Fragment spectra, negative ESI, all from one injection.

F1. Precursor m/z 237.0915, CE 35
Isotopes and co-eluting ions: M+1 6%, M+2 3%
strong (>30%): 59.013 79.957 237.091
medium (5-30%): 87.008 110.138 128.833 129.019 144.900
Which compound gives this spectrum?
[M-H]- of C8H18N2O4S; a weak lead is 4-(2-Hydroxyethyl)-1-piperazineethanesulfonic acid, O=S(=O)(O)CCN1CCN(CCO)CC1 or something close to it. RT 332 s.
Annotated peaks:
  237.091 C8H17N2O4S- precursor
  129.019 C5H5O4-
  87.008 C3H3O3-
  59.013 C2H3O2-
Possible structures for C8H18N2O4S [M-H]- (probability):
  0.29 4-(2-Hydroxyethyl)-1-piperazineethanesulfonic acid, O=S(=O)(O)CCN1CCN(CCO)CC1
  0.71 something else

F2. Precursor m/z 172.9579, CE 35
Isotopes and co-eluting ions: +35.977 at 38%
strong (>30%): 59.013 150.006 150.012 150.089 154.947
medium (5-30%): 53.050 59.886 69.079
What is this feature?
Losses from the precursor: H2O to 154.947. No confident formula. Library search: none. RT 913 s.

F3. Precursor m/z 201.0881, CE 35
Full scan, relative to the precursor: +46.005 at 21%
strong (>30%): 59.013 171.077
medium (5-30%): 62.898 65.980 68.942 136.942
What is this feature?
Best ion formula, uncertain: C8H13N2O4-. RT 380 s.
Annotated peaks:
  171.077 C7H11N2O3-
  59.013 C2H3O2-

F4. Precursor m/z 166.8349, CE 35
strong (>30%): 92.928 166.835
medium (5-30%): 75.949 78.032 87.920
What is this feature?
Likely inorganic or metal-containing ion. The spectrum may be mixed. RT 331 s.

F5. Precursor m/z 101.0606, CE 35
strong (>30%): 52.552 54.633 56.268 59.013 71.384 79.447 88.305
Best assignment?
The ion is C5H9O2-. A better scan would help confirm this. Some main peaks are unassigned, so the spectrum may be mixed. The spectrum may be mixed. RT 774 s.

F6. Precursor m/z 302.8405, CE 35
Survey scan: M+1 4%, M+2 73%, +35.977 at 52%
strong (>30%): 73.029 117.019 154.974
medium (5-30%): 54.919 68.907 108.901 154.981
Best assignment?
No confident formula. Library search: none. RT 279 s.

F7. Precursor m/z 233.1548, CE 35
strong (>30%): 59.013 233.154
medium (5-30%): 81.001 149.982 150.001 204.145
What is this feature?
The ion is C15H21O2-. The spectrum may be mixed. RT 351 s.

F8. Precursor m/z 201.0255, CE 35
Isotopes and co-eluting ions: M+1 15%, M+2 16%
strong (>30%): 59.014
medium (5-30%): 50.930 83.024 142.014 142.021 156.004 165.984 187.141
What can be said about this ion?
Losses from the precursor: CH3NO to 156.004. No confident formula. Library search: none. RT 700 s.

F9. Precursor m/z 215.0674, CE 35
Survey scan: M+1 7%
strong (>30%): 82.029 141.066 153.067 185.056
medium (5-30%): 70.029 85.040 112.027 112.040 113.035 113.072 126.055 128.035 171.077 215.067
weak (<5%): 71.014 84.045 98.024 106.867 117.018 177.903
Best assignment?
[M-H]- of C8H12N2O5; a weak lead is O=C1CCC(C(=O)NC(CO)C(=O)O)N1 or something close to it. Likely class: Carboxylic acids and derivatives. RT 316 s.
Annotated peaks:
  215.067 C8H11N2O5- precursor
  185.056 C7H9N2O4-
  171.077 C7H11N2O3-
  153.067 C7H9N2O2-
  141.066 C6H9N2O2-
  128.035 C5H6NO3-
  126.055 C6H8NO2-
  113.072 C5H9N2O-
  113.035 C4H5N2O2-
  112.040 C5H6NO2-
  98.024 C4H4NO2-
  85.040 C3H5N2O-
  84.045 C4H6NO-
  82.029 C4H4NO-
  70.029 C3H4NO-
Possible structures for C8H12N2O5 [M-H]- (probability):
  0.42 O=C1CCC(C(=O)NC(CO)C(=O)O)N1
  0.58 something else

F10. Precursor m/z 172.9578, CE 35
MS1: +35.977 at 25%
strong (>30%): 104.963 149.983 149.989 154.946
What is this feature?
Likely inorganic or metal-containing ion. RT 822 s.

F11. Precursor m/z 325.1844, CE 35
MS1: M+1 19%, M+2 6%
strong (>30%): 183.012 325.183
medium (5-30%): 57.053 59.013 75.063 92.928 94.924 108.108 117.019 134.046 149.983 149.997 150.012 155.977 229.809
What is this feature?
Best ion formula, uncertain: C18H29O3S-. This spectrum alone may not be enough to confirm it. RT 301 s.

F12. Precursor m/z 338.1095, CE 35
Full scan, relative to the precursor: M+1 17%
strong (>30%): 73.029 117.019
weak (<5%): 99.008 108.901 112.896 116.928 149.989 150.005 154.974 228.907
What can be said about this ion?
Best ion formula, uncertain: C12H20NO10-. RT 281 s.
Annotated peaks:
  117.019 C4H5O4-
  73.029 C3H5O2-

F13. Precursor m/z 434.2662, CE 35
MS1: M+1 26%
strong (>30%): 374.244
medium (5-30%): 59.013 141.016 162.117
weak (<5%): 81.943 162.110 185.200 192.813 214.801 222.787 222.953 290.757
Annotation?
Ion C23H36N3O5-, likely [M+CH3COO]- of C21H33N3O3; structure open. Likely class: Benzene and substituted derivatives. A better scan would help confirm this. RT 687 s.
Annotated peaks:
  374.244 C21H32N3O3-
  59.013 C2H3O2-
Possible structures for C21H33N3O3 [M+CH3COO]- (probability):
  0.35 CC(C)(C)C(=O)Nc1cc(NC(=O)C(C)(C)C)cc(NC(=O)C(C)(C)C)c1
  0.03 N-[3,5-bis(3-methylbutanoylamino)phenyl]-3-methylbutanamide, CC(C)CC(=O)Nc1cc(NC(=O)CC(C)C)cc(NC(=O)CC(C)C)c1
  0.62 something else

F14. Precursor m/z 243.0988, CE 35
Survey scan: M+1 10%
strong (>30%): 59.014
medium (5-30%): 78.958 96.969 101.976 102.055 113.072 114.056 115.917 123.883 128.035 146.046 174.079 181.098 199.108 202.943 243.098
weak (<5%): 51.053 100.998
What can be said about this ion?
Ion C10H15N2O5-, likely [M-H]- of C10H16N2O5; structure open. Likely class: Carboxylic acids and derivatives. RT 377 s.
Annotated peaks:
  243.098 C10H15N2O5- precursor
  199.108 C9H15N2O3-
  181.098 C9H13N2O2-
  146.046 C5H8NO4-
  128.035 C5H6NO3-
  114.056 C5H8NO2-
  113.072 C5H9N2O-
  102.055 C4H8NO2-
  59.014 C2H3O2-
Possible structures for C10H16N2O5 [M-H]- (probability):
  0.17 Prolylglutamic acid, O=C(O)CCC(NC(=O)C1CCCN1)C(=O)O
  0.04 Glu-Pro, NC(CCC(=O)O)C(=O)N1CCCC1C(=O)O
  0.79 something else

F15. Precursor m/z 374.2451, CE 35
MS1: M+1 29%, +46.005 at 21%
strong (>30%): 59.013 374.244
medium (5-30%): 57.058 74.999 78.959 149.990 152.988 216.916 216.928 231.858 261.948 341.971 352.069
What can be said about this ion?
Best ion formula, uncertain: C21H32N3O3-. Another ion of the same compound would help confirm this. RT 402 s.

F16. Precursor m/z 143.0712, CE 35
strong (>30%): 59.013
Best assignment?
Ion C7H11O3-, likely [M-H]- of C7H12O3; structure open. The spectrum may be mixed. RT 359 s.
Annotated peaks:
  59.013 C2H3O2-

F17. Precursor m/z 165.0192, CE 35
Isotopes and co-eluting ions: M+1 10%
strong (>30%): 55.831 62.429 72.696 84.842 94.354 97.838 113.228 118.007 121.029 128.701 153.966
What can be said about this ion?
Ion C8H5O4-, likely [M-H]- of C8H6O4; structure open. Some main peaks are unassigned, so the spectrum may be mixed. RT 574 s.

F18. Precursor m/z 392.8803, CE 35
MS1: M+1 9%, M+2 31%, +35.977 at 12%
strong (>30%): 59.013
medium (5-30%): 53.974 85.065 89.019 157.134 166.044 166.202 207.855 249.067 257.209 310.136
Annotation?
No confident formula. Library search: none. RT 799 s.

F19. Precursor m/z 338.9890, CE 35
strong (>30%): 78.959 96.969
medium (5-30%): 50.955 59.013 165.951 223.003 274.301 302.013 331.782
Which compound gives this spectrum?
Ion C6H13O12P2-, likely [M-H]- of C6H14O12P2; structure open. Likely class: Organooxygen compounds. RT 402 s.
Annotated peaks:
  96.969 H2O4P-
  78.959 O3P-
  59.013 C2H3O2-
Possible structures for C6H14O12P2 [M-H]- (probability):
  0.23 1,6-di-O-phosphono-fructose, O=C(COP(=O)(O)O)C(O)C(O)C(O)COP(=O)(O)O
  0.11 Fosfructose, O=P(O)(O)OCC1OC(O)(COP(=O)(O)O)C(O)C1O
  0.09 Glucose-1,6-diphosphate, O=P(O)(O)OCC1OC(OP(=O)(O)O)C(O)C(O)C1O
  0.05 Fructose 2,6-bisphosphate, O=P(O)(O)OCC1OC(CO)(OP(=O)(O)O)C(O)C1O
  0.52 something else

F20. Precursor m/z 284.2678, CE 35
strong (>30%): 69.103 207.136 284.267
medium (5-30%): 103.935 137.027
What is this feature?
Best ion formula, uncertain: C18H35O2-. The selected precursor is its M+1 isotope peak. RT 831 s.

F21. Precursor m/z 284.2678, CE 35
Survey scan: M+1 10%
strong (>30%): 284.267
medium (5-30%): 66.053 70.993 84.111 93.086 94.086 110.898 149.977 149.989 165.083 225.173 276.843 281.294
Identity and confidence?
Best ion formula, uncertain: C18H35O2-. The selected precursor is its M+1 isotope peak. RT 423 s.

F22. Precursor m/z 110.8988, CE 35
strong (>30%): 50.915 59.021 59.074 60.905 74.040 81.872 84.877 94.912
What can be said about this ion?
Likely inorganic or metal-containing ion. The spectrum may be mixed. RT 396 s.

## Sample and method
Source: Vibrio cholerae
MS platform: Thermo Fusion Orbitrap
Material: bacterial cells
Method: hilic neg
Strain: N16961 background
This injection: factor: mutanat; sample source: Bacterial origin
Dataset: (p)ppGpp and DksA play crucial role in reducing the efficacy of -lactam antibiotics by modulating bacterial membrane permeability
